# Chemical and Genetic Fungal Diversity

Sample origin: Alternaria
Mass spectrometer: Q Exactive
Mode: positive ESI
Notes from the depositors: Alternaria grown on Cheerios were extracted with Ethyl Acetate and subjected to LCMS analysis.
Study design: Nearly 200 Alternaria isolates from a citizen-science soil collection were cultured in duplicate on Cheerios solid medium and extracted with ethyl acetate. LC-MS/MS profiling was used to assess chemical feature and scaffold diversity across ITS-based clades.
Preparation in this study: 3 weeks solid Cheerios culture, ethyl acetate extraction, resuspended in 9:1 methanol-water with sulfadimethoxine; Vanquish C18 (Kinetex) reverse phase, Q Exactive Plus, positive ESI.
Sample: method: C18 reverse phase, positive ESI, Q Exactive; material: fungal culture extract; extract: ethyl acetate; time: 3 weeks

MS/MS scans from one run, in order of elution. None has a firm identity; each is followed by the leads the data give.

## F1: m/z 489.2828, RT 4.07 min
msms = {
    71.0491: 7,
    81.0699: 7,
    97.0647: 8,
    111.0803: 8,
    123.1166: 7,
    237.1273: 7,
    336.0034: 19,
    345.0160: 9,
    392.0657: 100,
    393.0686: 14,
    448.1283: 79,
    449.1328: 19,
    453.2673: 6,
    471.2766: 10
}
Tentative composition C28H41O7+. A better scan would help confirm this. Some main peaks are unassigned, so the spectrum may be mixed.

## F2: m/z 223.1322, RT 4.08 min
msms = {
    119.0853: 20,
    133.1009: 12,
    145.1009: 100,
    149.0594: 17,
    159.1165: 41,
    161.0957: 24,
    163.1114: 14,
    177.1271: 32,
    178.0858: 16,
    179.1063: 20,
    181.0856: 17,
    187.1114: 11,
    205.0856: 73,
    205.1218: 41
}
Ion C13H19O3+, likely [M+H]+ of C13H18O3; structure open. Estimated probability 0.80.
Fragment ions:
- m/z 119.0853 C9H11+ (loss of C4H8O3)
- m/z 133.1009 C10H13+ (loss of C3H6O3)
- m/z 145.1009 C11H13+ (loss of C2H6O3)
- m/z 149.0594 C9H9O2+ (loss of C4H10O)
- m/z 159.1165 C12H15+ (loss of CH2O2 + H2O)
- m/z 161.0957 C11H13O+ (loss of C2H6O2)
- m/z 163.1114 C11H15O+ (loss of C2H4O2)
- m/z 177.1271 C12H17O+ (loss of CH2O2)
- m/z 179.1063 C11H15O2+ (loss of C2H4O)
- m/z 181.0856 C10H13O3+ (loss of C3H6)
- m/z 187.1114 C13H15O+ (loss of 2 H2O)
- m/z 205.1218 C13H17O2+ (loss of H2O)

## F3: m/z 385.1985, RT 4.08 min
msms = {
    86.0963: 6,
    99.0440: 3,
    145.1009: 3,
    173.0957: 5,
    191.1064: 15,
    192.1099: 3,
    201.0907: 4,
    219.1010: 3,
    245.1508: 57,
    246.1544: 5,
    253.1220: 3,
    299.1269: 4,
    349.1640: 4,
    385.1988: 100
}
Low-mass fragments fit 145.1009 C11H13+, 99.0440 C5H7O2+, 86.0963 C5H12N+.

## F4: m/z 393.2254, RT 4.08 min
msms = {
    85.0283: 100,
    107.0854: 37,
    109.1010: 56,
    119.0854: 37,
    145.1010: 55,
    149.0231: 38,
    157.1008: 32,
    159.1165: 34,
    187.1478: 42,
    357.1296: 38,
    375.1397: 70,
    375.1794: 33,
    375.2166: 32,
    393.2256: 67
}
Ion C22H33O6+, likely [M+H]+ of C22H32O6; structure open. A better scan would help confirm this. Estimated probability 0.77.
Fragment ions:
- m/z 85.0283 C4H5O2+
- m/z 107.0854 C8H11+
- m/z 109.1010 C8H13+
- m/z 119.0854 C9H11+
- m/z 145.1010 C11H13+
- m/z 149.0231 C8H5O3+
- m/z 157.1008 C12H13+
- m/z 159.1165 C12H15+
- m/z 187.1478 C14H19+
- m/z 375.2166 C22H31O5+ (loss of H2O)
- m/z 393.2256 C22H33O6+ precursor

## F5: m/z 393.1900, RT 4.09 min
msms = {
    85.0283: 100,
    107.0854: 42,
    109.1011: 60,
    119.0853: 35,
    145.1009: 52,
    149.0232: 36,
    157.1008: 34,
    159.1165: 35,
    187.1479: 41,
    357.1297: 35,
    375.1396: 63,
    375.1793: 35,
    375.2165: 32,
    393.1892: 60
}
Ion C21H29O7+, likely [M+H]+ of C21H28O7; structure open. Estimated probability 0.72.
Fragment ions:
- m/z 85.0283 C4H5O2+
- m/z 107.0854 C8H11+
- m/z 109.1011 C8H13+
- m/z 119.0853 C9H11+
- m/z 145.1009 C11H13+
- m/z 149.0232 C8H5O3+
- m/z 157.1008 C12H13+
- m/z 159.1165 C12H15+
- m/z 187.1479 C14H19+
- m/z 375.1793 C21H27O6+ (loss of H2O)
- m/z 393.1892 C21H29O7+ precursor

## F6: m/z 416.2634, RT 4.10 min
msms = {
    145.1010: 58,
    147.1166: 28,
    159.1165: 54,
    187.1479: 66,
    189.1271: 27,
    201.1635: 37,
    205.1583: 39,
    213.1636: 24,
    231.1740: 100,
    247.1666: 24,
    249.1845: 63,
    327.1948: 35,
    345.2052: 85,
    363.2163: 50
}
Ion C21H38NO7+, likely [M+NH4]+ of C21H34O7; structure open. Estimated probability 0.91.
Fragment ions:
- m/z 145.1010 C11H13+
- m/z 147.1166 C11H15+
- m/z 159.1165 C12H15+
- m/z 187.1479 C14H19+
- m/z 189.1271 C13H17O+
- m/z 201.1635 C15H21+
- m/z 205.1583 C14H21O+
- m/z 213.1636 C16H21+
- m/z 249.1845 C16H25O2+ (loss of C5H13NO5)
- m/z 327.1948 C21H27O3+ (loss of H11NO4)
- m/z 345.2052 C21H29O4+ (loss of H9NO3)
- m/z 363.2163 C21H31O5+ (loss of 2 H2O + NH3)

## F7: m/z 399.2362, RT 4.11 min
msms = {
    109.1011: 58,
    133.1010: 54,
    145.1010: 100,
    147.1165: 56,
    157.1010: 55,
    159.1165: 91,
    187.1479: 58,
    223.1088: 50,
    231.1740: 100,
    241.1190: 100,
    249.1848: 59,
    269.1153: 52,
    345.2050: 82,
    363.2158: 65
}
Mass differences fit 2 H2O to 363.2158, 3 H2O to 345.2050. Low-mass fragments fit 159.1165 C12H15+, 157.1010 C12H13+, 147.1165 C11H15+, 145.1010 C11H13+, 133.1010 C10H13+, 109.1011 C8H13+.

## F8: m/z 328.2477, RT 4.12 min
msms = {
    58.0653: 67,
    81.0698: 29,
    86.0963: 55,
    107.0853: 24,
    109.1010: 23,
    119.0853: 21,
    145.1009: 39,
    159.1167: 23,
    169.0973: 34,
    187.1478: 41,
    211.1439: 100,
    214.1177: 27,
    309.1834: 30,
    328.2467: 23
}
Tentative composition C18H34NO4+. Estimated probability 0.73.
Fragment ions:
- m/z 81.0698 C6H9+
- m/z 107.0853 C8H11+
- m/z 109.1010 C8H13+
- m/z 119.0853 C9H11+
- m/z 145.1009 C11H13+ (loss of C7H21NO4)
- m/z 159.1167 C12H15+ (loss of C6H19NO4)
- m/z 328.2467 C18H34NO4+ precursor

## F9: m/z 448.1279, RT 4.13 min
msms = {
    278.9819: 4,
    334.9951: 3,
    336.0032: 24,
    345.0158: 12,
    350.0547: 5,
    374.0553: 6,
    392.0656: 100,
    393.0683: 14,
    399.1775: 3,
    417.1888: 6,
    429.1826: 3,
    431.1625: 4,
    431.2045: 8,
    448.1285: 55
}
Likely metal adduct ion. Estimated probability 0.50.

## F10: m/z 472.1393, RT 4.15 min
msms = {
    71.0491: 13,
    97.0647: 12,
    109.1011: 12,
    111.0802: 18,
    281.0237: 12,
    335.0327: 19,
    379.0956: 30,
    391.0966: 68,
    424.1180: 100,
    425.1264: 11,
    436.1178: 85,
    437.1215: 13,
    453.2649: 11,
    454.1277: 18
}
Formula candidates: C27H22NO7+ 0.49. Mass differences fit 2 H2O to 436.1178. Low-mass fragments fit 111.0802 C7H11O+, 109.1011 C8H13+, 97.0647 C6H9O+, 71.0491 C4H7O+.

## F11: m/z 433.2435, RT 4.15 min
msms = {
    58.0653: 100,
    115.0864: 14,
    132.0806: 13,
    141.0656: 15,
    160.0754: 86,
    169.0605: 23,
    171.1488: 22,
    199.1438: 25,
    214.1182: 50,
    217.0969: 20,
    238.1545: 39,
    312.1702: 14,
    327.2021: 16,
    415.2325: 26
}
Tentatively CC(C)CC1NC(=O)C(C)N(C)C(=O)CNC(=O)C(C(O)c2ccccc2)N(C)C1=O or a related isomer (C22H32N4O5, [M+H]+). Likely class: Carboxylic acids and derivatives. Estimated probability 0.66.
Chance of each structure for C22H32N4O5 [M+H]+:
- CC(C)CC1NC(=O)C(C)N(C)C(=O)CNC(=O)C(C(O)c2ccccc2)N(C)C1=O: 0.66
- other: 0.34
Fragment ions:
- m/z 58.0653 C3H8N+
- m/z 115.0864 C5H11N2O+
- m/z 132.0806 C9H10N+
- m/z 141.0656 C6H9N2O2+
- m/z 160.0754 C10H10NO+
- m/z 169.0605 C7H9N2O3+
- m/z 171.1488 C9H19N2O+
- m/z 199.1438 C10H19N2O2+
- m/z 214.1182 C9H16N3O3+
- m/z 217.0969 C12H13N2O2+
- m/z 238.1545 C12H20N3O2+ (loss of C10H13NO3)
- m/z 312.1702 C18H22N3O2+ (loss of C4H11NO3)
- m/z 327.2021 C15H27N4O4+ (loss of C7H6O)
- m/z 415.2325 C22H31N4O4+ (loss of H2O)

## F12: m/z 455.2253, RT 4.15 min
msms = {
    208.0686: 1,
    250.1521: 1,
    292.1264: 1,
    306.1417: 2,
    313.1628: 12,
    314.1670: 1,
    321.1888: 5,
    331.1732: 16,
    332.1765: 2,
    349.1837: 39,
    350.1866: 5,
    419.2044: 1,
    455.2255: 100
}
Tentatively CC(C)CC1NC(=O)C(C)N(C)C(=O)CNC(=O)C(C(O)c2ccccc2)N(C)C1=O or a related isomer (C22H32N4O5, [M+Na]+). Estimated probability 0.52.
Chance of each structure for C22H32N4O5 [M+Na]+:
- CC(C)CC1NC(=O)C(C)N(C)C(=O)CNC(=O)C(C(O)c2ccccc2)N(C)C1=O: 0.52
- other: 0.48
Fragment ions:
- m/z 306.1417 C13H21N3NaO4+ (loss of C9H11NO)
- m/z 313.1628 C15H22N4NaO2+ (loss of C7H10O3)
- m/z 321.1888 C14H26N4NaO3+ (loss of C8H6O2)
- m/z 331.1732 C15H24N4NaO3+ (loss of C7H8O2)
- m/z 349.1837 C15H26N4NaO4+ (loss of C7H6O)
- m/z 455.2255 C22H32N4NaO5+ precursor

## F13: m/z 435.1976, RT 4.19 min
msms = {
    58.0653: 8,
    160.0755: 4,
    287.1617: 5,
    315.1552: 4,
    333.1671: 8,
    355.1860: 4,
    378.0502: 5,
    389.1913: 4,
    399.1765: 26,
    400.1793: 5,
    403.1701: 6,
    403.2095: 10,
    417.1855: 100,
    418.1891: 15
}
Mass differences fit 2 H2O to 399.1765. Low-mass fragments fit 58.0653 C3H8N+.

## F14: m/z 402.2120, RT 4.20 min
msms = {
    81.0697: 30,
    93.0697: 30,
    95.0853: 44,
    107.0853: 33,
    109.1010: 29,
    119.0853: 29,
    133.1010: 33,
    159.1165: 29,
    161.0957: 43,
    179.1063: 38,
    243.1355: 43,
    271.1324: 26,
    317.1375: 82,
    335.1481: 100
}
Formula candidates: C19H32NO8+ 0.52. Top candidate: [M+NH4]+ of C19H28O8. Under C19H32NO8+: assigned ions: 335.1481 C18H23O6+, 317.1375 C18H21O5+, 271.1324 C17H19O3+, 179.1063 C11H15O2+, 161.0957 C11H13O+, 159.1165 C12H15+, 133.1010 C10H13+, 119.0853 C9H11+, 109.1010 C8H13+, 107.0853 C8H11+, 95.0853 C7H11+, 93.0697 C7H9+, 81.0697 C6H9+.

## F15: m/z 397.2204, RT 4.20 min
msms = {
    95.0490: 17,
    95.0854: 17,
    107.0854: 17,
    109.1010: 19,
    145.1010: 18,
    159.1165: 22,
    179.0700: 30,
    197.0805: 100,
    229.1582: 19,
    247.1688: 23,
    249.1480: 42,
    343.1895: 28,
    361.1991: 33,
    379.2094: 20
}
Ion C21H33O7+, likely [M+H]+ of C21H32O7; structure open. Estimated probability 0.80.
Fragment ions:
- m/z 95.0490 C6H7O+
- m/z 95.0854 C7H11+
- m/z 107.0854 C8H11+
- m/z 109.1010 C8H13+
- m/z 145.1010 C11H13+
- m/z 159.1165 C12H15+
- m/z 179.0700 C10H11O3+
- m/z 197.0805 C10H13O4+
- m/z 229.1582 C16H21O+ (loss of C5H12O6)
- m/z 247.1688 C16H23O2+ (loss of C5H10O5)
- m/z 249.1480 C15H21O3+ (loss of C6H12O4)
- m/z 343.1895 C21H27O4+ (loss of 3 H2O)

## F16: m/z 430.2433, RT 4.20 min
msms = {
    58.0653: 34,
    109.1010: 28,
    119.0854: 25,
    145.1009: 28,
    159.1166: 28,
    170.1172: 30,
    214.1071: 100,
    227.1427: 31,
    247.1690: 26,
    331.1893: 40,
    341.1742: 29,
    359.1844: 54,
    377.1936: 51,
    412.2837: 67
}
Tentative composition C21H36NO8+. This ion alone may not settle the call. Estimated probability 0.65.
Fragment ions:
- m/z 58.0653 C3H8N+
- m/z 109.1010 C8H13+
- m/z 119.0854 C9H11+
- m/z 145.1009 C11H13+
- m/z 159.1166 C12H15+
- m/z 170.1172 C9H16NO2+
- m/z 214.1071 C10H16NO4+
- m/z 227.1427 C16H19O+
- m/z 247.1690 C16H23O2+ (loss of C5H13NO6)
- m/z 331.1893 C20H27O4+ (loss of CH9NO4)
- m/z 341.1742 C21H25O4+ (loss of H11NO4)
- m/z 359.1844 C21H27O5+ (loss of H9NO3)

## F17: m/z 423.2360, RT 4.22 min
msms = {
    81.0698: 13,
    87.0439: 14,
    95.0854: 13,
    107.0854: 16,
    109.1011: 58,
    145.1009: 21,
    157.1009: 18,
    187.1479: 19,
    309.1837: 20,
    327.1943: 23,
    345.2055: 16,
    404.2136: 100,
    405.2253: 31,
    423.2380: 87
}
Tentative composition C23H35O7+. This ion alone may not settle the call. Estimated probability 0.83.
Fragment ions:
- m/z 81.0698 C6H9+
- m/z 87.0439 C4H7O2+
- m/z 95.0854 C7H11+
- m/z 107.0854 C8H11+
- m/z 109.1011 C8H13+
- m/z 145.1009 C11H13+
- m/z 157.1009 C12H13+
- m/z 187.1479 C14H19+
- m/z 309.1837 C21H25O2+ (loss of C2H10O5)
- m/z 327.1943 C21H27O3+ (loss of C2H8O4)
- m/z 345.2055 C21H29O4+ (loss of C2H6O3)
- m/z 405.2253 C23H33O6+ (loss of H2O)
- m/z 423.2380 C23H35O7+ precursor

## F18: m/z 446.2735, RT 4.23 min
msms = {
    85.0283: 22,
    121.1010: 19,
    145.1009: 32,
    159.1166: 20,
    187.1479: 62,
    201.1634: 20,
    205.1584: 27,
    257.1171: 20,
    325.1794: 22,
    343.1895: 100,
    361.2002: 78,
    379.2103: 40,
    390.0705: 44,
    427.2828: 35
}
Ion C22H40NO8+, likely [M+NH4]+ of C22H36O8; structure open. Estimated probability 0.79.
Fragment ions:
- m/z 85.0283 C4H5O2+
- m/z 145.1009 C11H13+
- m/z 159.1166 C12H15+
- m/z 187.1479 C14H19+
- m/z 201.1634 C15H21+
- m/z 205.1584 C14H21O+
- m/z 343.1895 C21H27O4+ (loss of CH13NO4)
- m/z 361.2002 C21H29O5+ (loss of CH11NO3)
- m/z 379.2103 C21H31O6+ (loss of CH9NO2)

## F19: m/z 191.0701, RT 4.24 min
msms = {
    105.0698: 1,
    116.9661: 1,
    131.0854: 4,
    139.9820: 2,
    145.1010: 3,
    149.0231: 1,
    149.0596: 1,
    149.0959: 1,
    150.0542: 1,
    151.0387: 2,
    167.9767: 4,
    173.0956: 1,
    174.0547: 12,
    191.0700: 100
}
Ion formula C11H11O3+; adduct and structure open. A better scan would help confirm this.

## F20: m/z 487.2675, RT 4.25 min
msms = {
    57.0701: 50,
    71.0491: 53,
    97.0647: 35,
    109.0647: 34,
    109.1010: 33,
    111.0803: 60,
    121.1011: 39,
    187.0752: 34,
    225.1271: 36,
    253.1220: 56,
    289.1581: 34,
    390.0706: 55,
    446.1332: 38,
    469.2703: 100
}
Tentative composition C28H39O7+. A better scan would help confirm this. Estimated probability 0.85.
Fragment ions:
- m/z 57.0701 C4H9+
- m/z 71.0491 C4H7O+
- m/z 97.0647 C6H9O+
- m/z 109.0647 C7H9O+
- m/z 109.1010 C8H13+
- m/z 111.0803 C7H11O+
- m/z 187.0752 C12H11O2+
- m/z 225.1271 C16H17O+
- m/z 253.1220 C17H17O2+

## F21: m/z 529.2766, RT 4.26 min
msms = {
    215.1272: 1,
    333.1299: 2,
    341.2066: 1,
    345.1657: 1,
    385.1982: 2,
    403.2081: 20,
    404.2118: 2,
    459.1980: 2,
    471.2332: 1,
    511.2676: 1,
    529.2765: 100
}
Ion C28H42NaO8+, likely [M+Na]+ of C28H42O8; structure open. Estimated probability 0.72.
Fragment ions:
- m/z 215.1272 C11H19O4+
- m/z 333.1299 C16H22NaO6+ (loss of C12H20O2)
- m/z 345.1657 C18H26NaO5+ (loss of C10H16O3)
- m/z 385.1982 C21H30NaO5+ (loss of C7H12O3)
- m/z 403.2081 C21H32NaO6+ (loss of C7H10O2)
- m/z 459.1980 C23H32NaO8+ (loss of C5H10)
- m/z 471.2332 C25H36NaO7+ (loss of C3H6O)
- m/z 529.2765 C28H42NaO8+ precursor

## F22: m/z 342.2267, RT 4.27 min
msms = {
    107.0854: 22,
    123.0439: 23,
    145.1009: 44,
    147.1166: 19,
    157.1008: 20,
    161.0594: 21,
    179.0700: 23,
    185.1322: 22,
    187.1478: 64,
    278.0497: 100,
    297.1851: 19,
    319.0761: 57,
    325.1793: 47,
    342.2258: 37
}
Ion C18H32NO5+, likely [M+NH4]+ of C18H28O5; structure open. A better scan would help confirm this. Estimated probability 0.91.
Fragment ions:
- m/z 107.0854 C8H11+
- m/z 123.0439 C7H7O2+
- m/z 145.1009 C11H13+ (loss of C7H19NO5)
- m/z 147.1166 C11H15+ (loss of C7H17NO5)
- m/z 157.1008 C12H13+ (loss of C6H19NO5)
- m/z 161.0594 C10H9O2+ (loss of C8H23NO3)
- m/z 179.0700 C10H11O3+ (loss of C8H21NO2)
- m/z 185.1322 C14H17+ (loss of C4H15NO5)
- m/z 187.1478 C14H19+ (loss of C4H13NO5)
- m/z 342.2258 C18H32NO5+ precursor

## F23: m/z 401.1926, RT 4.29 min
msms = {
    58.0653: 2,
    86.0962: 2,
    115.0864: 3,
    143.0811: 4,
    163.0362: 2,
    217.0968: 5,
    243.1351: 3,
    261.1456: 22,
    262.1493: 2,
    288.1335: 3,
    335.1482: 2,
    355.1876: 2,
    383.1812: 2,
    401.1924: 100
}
Ion C21H30NaO6+, likely [M+Na]+ of C21H30O6; structure open. A better scan would help confirm this. Estimated probability 0.83.
Fragment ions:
- m/z 163.0362 C7H8NaO3+
- m/z 243.1351 C14H20NaO2+ (loss of C7H10O4)
- m/z 261.1456 C14H22NaO3+ (loss of C7H8O3)
- m/z 288.1335 C15H21NaO4+•
- m/z 335.1482 C18H23O6+ (loss of C3H7Na)
- m/z 355.1876 C20H28NaO4+ (loss of CH2O2)
- m/z 383.1812 C21H28NaO5+ (loss of H2O)
- m/z 401.1924 C21H30NaO6+ precursor

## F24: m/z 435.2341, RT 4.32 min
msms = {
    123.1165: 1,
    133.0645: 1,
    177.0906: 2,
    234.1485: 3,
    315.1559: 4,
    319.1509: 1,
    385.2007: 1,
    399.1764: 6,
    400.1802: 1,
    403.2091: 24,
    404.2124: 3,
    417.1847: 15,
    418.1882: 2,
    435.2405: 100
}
Mass differences fit CH4O to 403.2091. Low-mass fragments fit 123.1165 C9H15+.

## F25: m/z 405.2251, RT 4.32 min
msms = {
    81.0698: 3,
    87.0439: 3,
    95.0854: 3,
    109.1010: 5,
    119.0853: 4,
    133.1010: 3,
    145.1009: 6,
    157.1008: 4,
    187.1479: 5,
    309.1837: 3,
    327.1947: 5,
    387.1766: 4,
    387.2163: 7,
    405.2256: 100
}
Ion C23H33O6+, likely [M+H]+ of C23H32O6; structure open. A better scan would help confirm this. Estimated probability 0.80.
Fragment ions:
- m/z 81.0698 C6H9+
- m/z 87.0439 C4H7O2+
- m/z 95.0854 C7H11+
- m/z 109.1010 C8H13+
- m/z 119.0853 C9H11+
- m/z 133.1010 C10H13+
- m/z 145.1009 C11H13+
- m/z 157.1008 C12H13+
- m/z 187.1479 C14H19+
- m/z 309.1837 C21H25O2+ (loss of C2H8O4)
- m/z 327.1947 C21H27O3+ (loss of C2H6O3)
- m/z 387.2163 C23H31O5+ (loss of H2O)
- m/z 405.2256 C23H33O6+ precursor

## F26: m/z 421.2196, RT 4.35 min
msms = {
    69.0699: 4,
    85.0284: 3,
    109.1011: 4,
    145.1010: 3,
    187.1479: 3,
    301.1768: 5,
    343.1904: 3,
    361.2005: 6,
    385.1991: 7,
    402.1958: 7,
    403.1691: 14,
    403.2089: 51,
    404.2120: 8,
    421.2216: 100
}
Formula candidates: C21H34NaO7+ 0.57. Top candidate: [M+Na]+ of C21H34O7. Under C21H34NaO7+: fragment formulas: 403.2089 C21H32NaO6+, 361.2005 C21H29O5+, 343.1904 C21H27O4+, 301.1768 C17H26NaO3+, 187.1479 C14H19+, 145.1010 C11H13+, 109.1011 C8H13+, 85.0284 C4H5O2+, 69.0699 C5H9+. Mass differences fit H2O to 403.2089, 2 H2O to 385.1991.

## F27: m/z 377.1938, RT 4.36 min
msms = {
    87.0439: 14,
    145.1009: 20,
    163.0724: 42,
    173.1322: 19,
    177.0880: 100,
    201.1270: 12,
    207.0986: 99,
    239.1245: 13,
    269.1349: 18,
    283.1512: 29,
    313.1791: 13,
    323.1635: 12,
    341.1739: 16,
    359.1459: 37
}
Tentative composition C21H29O6+. A better scan would help confirm this. Some main peaks are unassigned, so the spectrum may be mixed.

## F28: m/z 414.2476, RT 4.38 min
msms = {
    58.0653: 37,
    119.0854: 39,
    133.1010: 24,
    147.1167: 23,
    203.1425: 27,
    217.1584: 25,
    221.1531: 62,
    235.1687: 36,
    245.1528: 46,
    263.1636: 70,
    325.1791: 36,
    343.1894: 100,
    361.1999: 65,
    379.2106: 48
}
Tentative composition C21H36NO7+. A better scan would help confirm this. Estimated probability 0.85.
Fragment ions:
- m/z 119.0854 C9H11+
- m/z 133.1010 C10H13+
- m/z 147.1167 C11H15+
- m/z 203.1425 C14H19O+
- m/z 217.1584 C15H21O+ (loss of C6H15NO6)
- m/z 221.1531 C14H21O2+ (loss of C7H15NO5)
- m/z 235.1687 C15H23O2+ (loss of C6H13NO5)
- m/z 263.1636 C16H23O3+ (loss of C5H13NO4)
- m/z 325.1791 C21H25O3+ (loss of H11NO4)
- m/z 343.1894 C21H27O4+ (loss of H9NO3)
- m/z 361.1999 C21H29O5+ (loss of 2 H2O + NH3)
- m/z 379.2106 C21H31O6+ (loss of H2O + NH3)

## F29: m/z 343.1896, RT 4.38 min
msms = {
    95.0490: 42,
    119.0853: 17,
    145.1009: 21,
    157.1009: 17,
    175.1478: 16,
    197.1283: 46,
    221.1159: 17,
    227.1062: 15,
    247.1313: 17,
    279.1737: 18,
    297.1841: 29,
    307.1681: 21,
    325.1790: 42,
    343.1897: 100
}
Ion formula C21H27O4+; adduct and structure open. Estimated probability 1.00.
Fragment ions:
- m/z 95.0490 C6H7O+
- m/z 119.0853 C9H11+
- m/z 145.1009 C11H13+ (loss of C10H14O4)
- m/z 157.1009 C12H13+ (loss of C9H14O4)
- m/z 175.1478 C13H19+ (loss of C8H8O4)
- m/z 221.1159 C13H17O3+ (loss of C8H10O)
- m/z 227.1062 C15H15O2+ (loss of C6H12O2)
- m/z 279.1737 C20H23O+ (loss of CH2O2 + H2O)
- m/z 297.1841 C20H25O2+ (loss of CH2O2)
- m/z 307.1681 C21H23O2+ (loss of 2 H2O)
- m/z 325.1790 C21H25O3+ (loss of H2O)
- m/z 343.1897 C21H27O4+ precursor
